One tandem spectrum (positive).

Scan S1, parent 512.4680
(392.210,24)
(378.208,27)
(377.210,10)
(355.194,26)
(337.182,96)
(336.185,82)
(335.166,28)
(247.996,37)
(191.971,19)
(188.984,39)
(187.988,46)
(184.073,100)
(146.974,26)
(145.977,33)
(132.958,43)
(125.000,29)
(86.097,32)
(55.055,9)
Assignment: By mass alone: 86.097 C5H12N+, 55.055 C4H7+. No confident formula. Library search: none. tR 501 s.

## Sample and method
Organism: Papio
Mass spectrometer: Q Exactive
Preparation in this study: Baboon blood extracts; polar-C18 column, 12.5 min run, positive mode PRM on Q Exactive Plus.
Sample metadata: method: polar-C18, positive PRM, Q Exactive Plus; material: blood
Dataset: Massive UTEP BB Pos PRM 04192019
MassIVE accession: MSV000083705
